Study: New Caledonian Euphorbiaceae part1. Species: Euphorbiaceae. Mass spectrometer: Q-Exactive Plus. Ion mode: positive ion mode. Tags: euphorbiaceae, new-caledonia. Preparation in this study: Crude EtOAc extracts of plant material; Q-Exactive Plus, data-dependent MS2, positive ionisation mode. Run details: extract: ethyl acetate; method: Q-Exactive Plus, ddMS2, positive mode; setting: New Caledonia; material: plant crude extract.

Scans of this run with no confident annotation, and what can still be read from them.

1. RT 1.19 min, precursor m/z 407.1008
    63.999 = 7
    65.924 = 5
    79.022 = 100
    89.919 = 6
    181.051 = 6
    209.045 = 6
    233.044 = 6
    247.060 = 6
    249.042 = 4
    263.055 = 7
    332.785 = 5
Unknown.

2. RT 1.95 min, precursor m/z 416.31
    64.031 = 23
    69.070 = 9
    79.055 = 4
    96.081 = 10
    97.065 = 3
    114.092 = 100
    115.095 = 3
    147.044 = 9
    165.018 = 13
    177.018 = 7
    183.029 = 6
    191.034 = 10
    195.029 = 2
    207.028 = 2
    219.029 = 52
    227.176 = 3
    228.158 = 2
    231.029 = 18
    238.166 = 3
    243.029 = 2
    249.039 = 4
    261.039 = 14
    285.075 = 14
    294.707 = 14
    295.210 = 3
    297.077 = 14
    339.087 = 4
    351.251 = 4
Small ions: 96.081 C6H10N+, 69.070 C5H9+.

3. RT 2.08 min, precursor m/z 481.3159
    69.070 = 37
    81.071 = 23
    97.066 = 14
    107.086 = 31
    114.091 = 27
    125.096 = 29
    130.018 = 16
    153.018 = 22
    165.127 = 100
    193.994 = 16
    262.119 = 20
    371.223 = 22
Small ions: 107.086 C8H11+, 81.071 C6H9+, 69.070 C5H9+.

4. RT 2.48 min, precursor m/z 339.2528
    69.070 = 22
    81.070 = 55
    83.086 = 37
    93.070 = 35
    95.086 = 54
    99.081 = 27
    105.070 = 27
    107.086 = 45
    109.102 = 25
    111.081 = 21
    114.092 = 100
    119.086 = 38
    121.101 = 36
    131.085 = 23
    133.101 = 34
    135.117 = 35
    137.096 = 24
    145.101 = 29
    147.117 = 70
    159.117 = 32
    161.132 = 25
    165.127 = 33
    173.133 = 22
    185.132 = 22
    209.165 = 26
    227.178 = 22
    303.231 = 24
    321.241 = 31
Small ions: 131.085 C10H11+, 119.086 C9H11+, 109.102 C8H13+, 107.086 C8H11+, 105.070 C8H9+, 95.086 C7H11+, 93.070 C7H9+, 83.086 C6H11+, 81.070 C6H9+, 69.070 C5H9+.

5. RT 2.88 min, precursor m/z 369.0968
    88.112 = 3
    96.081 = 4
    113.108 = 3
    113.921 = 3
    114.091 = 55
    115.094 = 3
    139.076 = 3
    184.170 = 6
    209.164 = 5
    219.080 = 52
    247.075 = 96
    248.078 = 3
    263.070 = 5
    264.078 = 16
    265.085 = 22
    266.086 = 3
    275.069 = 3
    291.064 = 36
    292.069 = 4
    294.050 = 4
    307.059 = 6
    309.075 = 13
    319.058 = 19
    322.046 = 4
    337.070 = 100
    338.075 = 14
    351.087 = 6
No confident match or formula.

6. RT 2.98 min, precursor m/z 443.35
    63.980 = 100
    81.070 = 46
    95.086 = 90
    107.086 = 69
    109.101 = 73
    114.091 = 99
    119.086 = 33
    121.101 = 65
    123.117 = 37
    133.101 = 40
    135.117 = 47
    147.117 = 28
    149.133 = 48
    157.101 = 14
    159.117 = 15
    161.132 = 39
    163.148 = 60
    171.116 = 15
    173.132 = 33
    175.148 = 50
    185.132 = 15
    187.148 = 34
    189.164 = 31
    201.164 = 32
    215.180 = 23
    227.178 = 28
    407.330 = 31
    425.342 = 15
Small ions: 157.101 C12H13+, 119.086 C9H11+, 109.101 C8H13+, 107.086 C8H11+, 95.086 C7H11+, 81.070 C6H9+.

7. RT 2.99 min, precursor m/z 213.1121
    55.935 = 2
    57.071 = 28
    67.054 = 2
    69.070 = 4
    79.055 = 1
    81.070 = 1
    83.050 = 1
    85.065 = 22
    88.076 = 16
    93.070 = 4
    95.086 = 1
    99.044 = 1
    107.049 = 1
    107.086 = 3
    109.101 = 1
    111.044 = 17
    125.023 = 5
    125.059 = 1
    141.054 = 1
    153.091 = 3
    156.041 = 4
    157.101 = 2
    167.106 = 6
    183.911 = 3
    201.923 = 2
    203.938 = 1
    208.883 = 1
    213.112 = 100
Small ions: 107.086 C8H11+, 93.070 C7H9+, 88.076 C4H10NO+, 81.070 C6H9+, 69.070 C5H9+, 67.054 C5H7+, 57.071 C4H9+.

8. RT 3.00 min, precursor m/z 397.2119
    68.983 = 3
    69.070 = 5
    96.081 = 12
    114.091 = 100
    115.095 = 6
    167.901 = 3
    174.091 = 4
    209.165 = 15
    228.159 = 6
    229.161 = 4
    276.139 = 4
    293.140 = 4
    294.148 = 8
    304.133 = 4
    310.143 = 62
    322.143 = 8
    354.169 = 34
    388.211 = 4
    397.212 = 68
Small ions: 96.081 C6H10N+.

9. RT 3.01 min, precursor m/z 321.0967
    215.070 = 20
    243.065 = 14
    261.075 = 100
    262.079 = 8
No confident match or formula.

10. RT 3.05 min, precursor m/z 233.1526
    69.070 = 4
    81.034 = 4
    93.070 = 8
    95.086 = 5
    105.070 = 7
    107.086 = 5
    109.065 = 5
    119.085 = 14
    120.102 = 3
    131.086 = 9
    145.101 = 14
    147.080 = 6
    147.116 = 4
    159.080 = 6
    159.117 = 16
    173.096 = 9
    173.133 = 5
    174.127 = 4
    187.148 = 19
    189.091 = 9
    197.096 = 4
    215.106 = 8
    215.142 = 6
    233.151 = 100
Small ions: 131.086 C10H11+, 119.085 C9H11+, 107.086 C8H11+, 105.070 C8H9+, 95.086 C7H11+, 93.070 C7H9+, 81.034 C5H5O+, 69.070 C5H9+.

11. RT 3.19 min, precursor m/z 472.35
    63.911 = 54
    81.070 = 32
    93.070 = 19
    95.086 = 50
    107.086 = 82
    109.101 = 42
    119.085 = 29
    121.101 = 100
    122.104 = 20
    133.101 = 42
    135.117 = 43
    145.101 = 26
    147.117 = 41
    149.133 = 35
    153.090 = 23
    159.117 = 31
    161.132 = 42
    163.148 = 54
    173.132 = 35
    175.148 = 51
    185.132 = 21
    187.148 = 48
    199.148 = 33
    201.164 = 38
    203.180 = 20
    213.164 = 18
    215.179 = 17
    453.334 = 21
Ion C30H47O4+, likely [M+H]+ of C30H46O4; structure open. What was isolated is the M+1 isotope of that ion. Confidence 0.71.

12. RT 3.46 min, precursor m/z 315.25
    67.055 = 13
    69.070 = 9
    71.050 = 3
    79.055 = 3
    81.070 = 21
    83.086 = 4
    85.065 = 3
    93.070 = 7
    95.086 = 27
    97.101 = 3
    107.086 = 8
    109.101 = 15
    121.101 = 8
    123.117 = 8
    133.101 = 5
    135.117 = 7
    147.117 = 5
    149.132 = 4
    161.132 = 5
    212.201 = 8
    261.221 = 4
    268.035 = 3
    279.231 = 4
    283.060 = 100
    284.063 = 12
Small ions: 109.101 C8H13+, 107.086 C8H11+, 95.086 C7H11+, 93.070 C7H9+, 81.070 C6H9+, 69.070 C5H9+, 67.055 C5H7+.

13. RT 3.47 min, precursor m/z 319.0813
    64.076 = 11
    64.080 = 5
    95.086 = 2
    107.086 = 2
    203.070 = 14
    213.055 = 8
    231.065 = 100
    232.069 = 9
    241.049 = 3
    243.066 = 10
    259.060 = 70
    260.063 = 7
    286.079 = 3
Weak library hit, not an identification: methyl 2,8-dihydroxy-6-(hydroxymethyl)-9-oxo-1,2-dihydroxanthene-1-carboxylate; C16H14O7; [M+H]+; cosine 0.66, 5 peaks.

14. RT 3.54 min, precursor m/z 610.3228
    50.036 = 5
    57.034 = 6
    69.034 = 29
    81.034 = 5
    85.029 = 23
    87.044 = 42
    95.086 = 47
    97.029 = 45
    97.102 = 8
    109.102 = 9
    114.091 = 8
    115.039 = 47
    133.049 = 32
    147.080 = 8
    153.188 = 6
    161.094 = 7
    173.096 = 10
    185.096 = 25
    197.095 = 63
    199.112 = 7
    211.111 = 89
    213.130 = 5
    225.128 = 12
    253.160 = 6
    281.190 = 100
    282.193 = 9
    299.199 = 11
Small ions: 115.039 C5H7O3+, 109.102 C8H13+, 97.102 C7H13+, 95.086 C7H11+, 87.044 C4H7O2+, 85.029 C4H5O2+, 81.034 C5H5O+, 69.034 C4H5O+, 57.034 C3H5O+.

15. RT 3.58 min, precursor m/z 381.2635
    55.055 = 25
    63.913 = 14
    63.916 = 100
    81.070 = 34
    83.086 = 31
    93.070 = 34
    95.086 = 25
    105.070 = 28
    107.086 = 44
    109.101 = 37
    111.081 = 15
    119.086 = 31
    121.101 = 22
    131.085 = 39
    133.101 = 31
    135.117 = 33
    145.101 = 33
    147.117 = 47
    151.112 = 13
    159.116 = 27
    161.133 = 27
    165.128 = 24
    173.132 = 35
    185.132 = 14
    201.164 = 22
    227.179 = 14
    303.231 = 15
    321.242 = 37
Small ions: 131.085 C10H11+, 119.086 C9H11+, 109.101 C8H13+, 107.086 C8H11+, 105.070 C8H9+, 95.086 C7H11+, 93.070 C7H9+, 83.086 C6H11+, 81.070 C6H9+, 55.055 C4H7+.
